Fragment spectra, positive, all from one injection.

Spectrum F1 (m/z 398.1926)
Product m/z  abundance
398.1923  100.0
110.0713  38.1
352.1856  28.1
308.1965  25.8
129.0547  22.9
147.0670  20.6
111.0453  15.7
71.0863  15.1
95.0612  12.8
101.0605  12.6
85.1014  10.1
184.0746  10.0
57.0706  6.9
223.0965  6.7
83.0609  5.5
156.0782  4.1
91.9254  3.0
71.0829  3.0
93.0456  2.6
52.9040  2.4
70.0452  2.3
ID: Best ion formula, uncertain: C16H33NO8P+. This scan alone may not settle the call. RT 88 s.
Peak formulas, by exact mass: 57.0706 = C4H9+; 71.0863 = C5H11+; 85.1014 = C6H13+; 101.0605 = C5H9O2+; 129.0547 = C6H9O3+; 147.0670 = C9H9NO+•; 156.0782 = C4H15NO3P+; 184.0746 = C12H10NO+; 398.1923 = C16H33NO8P+ precursor

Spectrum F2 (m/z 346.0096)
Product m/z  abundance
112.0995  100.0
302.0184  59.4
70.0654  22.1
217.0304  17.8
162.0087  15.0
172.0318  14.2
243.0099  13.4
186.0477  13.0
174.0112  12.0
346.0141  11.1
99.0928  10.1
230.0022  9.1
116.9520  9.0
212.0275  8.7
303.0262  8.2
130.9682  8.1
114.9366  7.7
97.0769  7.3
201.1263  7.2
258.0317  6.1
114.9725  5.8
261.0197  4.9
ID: Low-mass fragments fit 97.0769 C5H9N2+, 70.0654 C4H8N+. RT 88 s.

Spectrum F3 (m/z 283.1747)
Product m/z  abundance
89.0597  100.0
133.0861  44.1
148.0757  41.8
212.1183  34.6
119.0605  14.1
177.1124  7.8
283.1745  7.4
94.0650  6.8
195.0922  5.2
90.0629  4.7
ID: [M+H]+ of C12H26O7, probably Hexaethylene glycol, OCCOCCOCCOCCOCCOCCO. This scan alone may not settle the call. RT 89 s.
Structure candidates for C12H26O7 [M+H]+, most likely first: Hexaethylene glycol, OCCOCCOCCOCCOCCOCCO (0.78); something else (0.22)
Peak formulas, by exact mass: 89.0597 = C4H9O2+ (*CCOCCO); 133.0861 = C6H13O3+ (*CCOCCOCCO); 177.1124 = C8H17O4+ (*CCOCCOCCOCCO); 283.1745 = C12H27O7+ precursor

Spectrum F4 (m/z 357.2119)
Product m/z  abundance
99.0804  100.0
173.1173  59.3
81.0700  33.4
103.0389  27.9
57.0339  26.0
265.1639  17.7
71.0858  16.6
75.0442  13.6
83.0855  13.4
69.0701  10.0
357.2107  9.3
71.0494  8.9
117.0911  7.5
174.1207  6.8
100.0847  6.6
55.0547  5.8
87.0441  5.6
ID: [M+H]+ of C15H32O9; best candidate, uncertain: CCC(COCC(O)CO)(COCC(O)CO)COCC(O)CO. RT 91 s.
Structure candidates for C15H32O9 [M+H]+, most likely first: CCC(COCC(O)CO)(COCC(O)CO)COCC(O)CO (0.54); 3-[5,6-bis(2,3-dihydroxypropoxy)hexoxy]propane-1,2-diol, OCC(O)COCCCCC(COCC(O)CO)OCC(O)CO (0.04); CCC(COC(CO)CO)(COC(CO)CO)COC(CO)CO (in silico) (0.04); something else (0.38)
Peak formulas, by exact mass: 55.0547 = C4H7+; 57.0339 = C3H5O+; 69.0701 = C5H9+; 71.0494 = C4H7O+; 71.0858 = C5H11+; 75.0442 = C3H7O2+; 81.0700 = C6H9+; 83.0855 = C6H11+; 87.0441 = C4H7O2+; 99.0804 = C6H11O+; 103.0389 = C4H7O3+; 117.0911 = C6H13O2+; 173.1173 = C9H17O3+; 265.1639 = C12H25O6+ (C3H8O3 lost); 357.2107 = C15H33O9+ precursor

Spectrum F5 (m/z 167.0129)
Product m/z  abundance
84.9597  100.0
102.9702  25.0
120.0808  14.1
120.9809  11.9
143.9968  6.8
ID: Reads as calcium adduct ion (CaC5H7N2O2+). RT 91 s.

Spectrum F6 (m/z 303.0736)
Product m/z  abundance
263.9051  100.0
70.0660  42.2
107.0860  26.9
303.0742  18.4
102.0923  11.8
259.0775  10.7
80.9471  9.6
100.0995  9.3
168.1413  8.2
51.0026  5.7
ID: Ion formula C13H16KN2O4+; adduct and structure open. This ion alone may not settle the call. RT 92 s.

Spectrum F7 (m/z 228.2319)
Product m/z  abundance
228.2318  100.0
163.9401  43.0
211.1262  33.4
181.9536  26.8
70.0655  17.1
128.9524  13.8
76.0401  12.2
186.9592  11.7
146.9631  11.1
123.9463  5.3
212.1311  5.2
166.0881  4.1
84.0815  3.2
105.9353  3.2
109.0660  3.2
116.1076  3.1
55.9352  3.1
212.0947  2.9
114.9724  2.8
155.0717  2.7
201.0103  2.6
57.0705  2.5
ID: Reads as inorganic or metal-containing ion. This scan alone may not settle the call. RT 94 s.

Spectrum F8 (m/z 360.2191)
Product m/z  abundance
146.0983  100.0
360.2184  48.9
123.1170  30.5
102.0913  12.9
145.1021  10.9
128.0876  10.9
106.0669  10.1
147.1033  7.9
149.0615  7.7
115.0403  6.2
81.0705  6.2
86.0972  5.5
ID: Low-mass fragments fit 123.1170 C9H15+, 86.0972 C5H12N+, 81.0705 C6H9+. RT 95 s.

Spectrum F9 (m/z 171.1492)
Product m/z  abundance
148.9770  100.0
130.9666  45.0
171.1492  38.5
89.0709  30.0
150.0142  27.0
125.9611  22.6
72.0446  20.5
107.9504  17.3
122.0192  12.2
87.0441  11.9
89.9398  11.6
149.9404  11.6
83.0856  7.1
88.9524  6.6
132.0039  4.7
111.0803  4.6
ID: Best ion formula, uncertain: C9H19N2O+. This scan alone may not settle the call. Much of the strong signal is not assigned to this ion. RT 96 s.

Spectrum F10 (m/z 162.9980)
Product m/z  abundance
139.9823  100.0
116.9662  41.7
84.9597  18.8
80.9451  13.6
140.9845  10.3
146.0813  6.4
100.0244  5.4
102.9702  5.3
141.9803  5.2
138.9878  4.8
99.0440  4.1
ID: Reads as inorganic or metal-containing ion. This scan alone may not settle the call. RT 96 s.

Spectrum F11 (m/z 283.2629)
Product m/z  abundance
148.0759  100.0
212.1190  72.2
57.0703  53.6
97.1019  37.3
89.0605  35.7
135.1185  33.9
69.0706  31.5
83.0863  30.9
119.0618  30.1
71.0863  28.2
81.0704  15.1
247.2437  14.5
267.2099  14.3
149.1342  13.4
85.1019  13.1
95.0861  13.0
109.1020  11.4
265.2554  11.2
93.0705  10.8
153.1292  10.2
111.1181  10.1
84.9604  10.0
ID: Best ion formula, uncertain: C18H35O2+. RT 96 s.

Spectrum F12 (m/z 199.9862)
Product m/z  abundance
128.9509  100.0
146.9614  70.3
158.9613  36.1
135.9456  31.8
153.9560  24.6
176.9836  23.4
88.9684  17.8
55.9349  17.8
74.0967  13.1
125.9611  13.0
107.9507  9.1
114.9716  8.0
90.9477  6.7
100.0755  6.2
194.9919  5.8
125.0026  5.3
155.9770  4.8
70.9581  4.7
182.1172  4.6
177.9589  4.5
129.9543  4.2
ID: Reads as inorganic or metal-containing ion. RT 97 s.

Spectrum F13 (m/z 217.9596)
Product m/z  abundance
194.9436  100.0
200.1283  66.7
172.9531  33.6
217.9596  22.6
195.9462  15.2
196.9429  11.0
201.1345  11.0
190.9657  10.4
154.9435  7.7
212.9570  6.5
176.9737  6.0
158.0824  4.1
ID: Reads as inorganic or metal-containing ion. RT 97 s.

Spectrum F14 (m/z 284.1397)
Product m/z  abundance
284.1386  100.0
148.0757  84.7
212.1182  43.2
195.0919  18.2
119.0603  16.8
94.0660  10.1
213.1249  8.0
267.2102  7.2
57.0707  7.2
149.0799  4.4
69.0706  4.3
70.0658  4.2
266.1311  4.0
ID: C16H18N3O2+; most likely C16H17N3O2 as [M+H]+. No structure assigned. This scan alone may not settle the call. RT 98 s.
Peak formulas, by exact mass: 57.0707 = C4H9+; 69.0706 = C5H9+; 70.0658 = C4H8N+; 94.0660 = C6H8N+; 119.0603 = C7H7N2+; 148.0757 = C9H10NO+; 195.0919 = C13H11N2+ (C3H7NO2 lost); 212.1182 = C13H14N3+ (C3H4O2 lost); 284.1386 = C16H18N3O2+ precursor

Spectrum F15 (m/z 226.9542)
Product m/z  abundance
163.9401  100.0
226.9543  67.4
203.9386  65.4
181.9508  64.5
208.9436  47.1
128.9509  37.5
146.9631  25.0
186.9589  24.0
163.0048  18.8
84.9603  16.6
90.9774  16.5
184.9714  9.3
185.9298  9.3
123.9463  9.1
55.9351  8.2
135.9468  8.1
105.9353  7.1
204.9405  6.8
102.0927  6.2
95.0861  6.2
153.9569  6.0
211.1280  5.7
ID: Reads as inorganic or metal-containing ion. RT 98 s.

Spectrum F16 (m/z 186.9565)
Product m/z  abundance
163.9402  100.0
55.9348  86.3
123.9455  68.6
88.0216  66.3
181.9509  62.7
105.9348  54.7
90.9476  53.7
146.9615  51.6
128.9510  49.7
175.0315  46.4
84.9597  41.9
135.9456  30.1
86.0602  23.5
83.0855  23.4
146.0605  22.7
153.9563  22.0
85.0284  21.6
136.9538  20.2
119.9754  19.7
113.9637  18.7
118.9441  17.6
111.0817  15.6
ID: Reads as inorganic or metal-containing ion. RT 98 s.

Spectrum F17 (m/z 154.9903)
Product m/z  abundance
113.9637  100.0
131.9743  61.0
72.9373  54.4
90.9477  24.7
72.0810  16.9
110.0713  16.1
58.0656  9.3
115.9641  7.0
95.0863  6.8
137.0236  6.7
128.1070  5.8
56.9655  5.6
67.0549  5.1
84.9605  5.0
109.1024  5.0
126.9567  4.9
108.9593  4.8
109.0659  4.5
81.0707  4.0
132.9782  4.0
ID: Reads as inorganic or metal-containing ion. RT 101 s.

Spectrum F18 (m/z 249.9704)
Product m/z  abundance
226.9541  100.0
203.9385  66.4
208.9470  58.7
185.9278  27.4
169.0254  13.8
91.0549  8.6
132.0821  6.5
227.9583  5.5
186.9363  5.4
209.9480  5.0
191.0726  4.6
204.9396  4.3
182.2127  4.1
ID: Reads as inorganic or metal-containing ion. RT 101 s.

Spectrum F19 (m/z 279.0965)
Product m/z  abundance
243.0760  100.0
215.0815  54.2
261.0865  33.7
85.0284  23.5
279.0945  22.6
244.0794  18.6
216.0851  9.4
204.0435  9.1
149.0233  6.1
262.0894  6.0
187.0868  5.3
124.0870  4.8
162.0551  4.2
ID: Tentative formulas, best first: C13H15N2O5+ 0.64. The first would be C13H14N2O5 as [M+H]+. Under C13H15N2O5+: peaks explained: 261.0865 C13H13N2O4+, 243.0760 C13H11N2O3+, 215.0815 C12H11N2O2+, 187.0868 C11H11N2O+, 162.0551 C9H8NO2+, 149.0233 C8H5O3+, 85.0284 C4H5O2+. Mass differences fit H2O to 261.0865, 2 H2O to 243.0760, CH2O2 + H2O to 215.0815. RT 102 s.

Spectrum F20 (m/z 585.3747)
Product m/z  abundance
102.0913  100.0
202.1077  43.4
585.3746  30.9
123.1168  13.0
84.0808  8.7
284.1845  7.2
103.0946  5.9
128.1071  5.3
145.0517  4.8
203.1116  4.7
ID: Best ion formula, uncertain: C30H53N2O9+. RT 103 s.
Structure candidates for C30H52N2O9 [M+H]+, most likely first: CC1(C)CC(OC(=O)CCC(=O)OC2CC(C)(C)N(CCOC(=O)CCC(=O)O)C(C)(C)C2)CC(C)(C)N1CCO (in silico) (0.10); something else (0.90)
Peak formulas, by exact mass: 84.0808 = C5H10N+; 102.0913 = C5H12NO+; 123.1168 = C9H15+; 128.1071 = C7H14NO+; 202.1077 = C9H16NO4+; 284.1845 = C15H26NO4+; 585.3746 = C30H53N2O9+ precursor

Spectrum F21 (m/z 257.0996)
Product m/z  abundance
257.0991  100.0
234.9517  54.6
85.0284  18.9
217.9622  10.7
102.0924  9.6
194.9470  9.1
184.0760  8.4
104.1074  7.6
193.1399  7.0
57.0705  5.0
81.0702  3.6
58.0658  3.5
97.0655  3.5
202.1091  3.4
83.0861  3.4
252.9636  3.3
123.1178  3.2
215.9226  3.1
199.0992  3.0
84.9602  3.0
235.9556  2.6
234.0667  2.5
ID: Best ion formula, uncertain: C10H18NaO6+. RT 104 s.

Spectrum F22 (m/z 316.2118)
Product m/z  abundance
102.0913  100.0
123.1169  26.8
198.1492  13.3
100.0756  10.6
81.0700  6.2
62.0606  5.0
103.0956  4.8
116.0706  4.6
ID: C16H30NO5+; most likely C16H29NO5 as [M+H]+. No structure assigned. RT 104 s.
Structure candidates for C16H29NO5 [M+H]+, most likely first: COC(=O)CCC(=O)OCCN1C(C)(C)CC(O)CC1(C)C (0.11); CC1(C)CC(OC(=O)CCCC(=O)O)CC(C)(C)N1CCO (in silico) (0.03); COC(=O)CCC(=O)OC1CC(C)(C)N(CCO)C(C)(C)C1 (in silico) (0.03); something else (0.83)
Peak formulas, by exact mass: 62.0606 = C2H8NO+; 81.0700 = C6H9+; 100.0756 = C5H10NO+; 102.0913 = C5H12NO+; 116.0706 = C5H10NO2+; 123.1169 = C9H15+; 198.1492 = C11H20NO2+

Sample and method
Sample origin: Homo sapiens
Instrument: Q Exactive
Preparation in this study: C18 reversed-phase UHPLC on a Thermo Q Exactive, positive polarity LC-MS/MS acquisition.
Material: blood plasma
Method: C18 RP-UHPLC, positive mode, Q Exactive
Project: ONR HumanStudy
MassIVE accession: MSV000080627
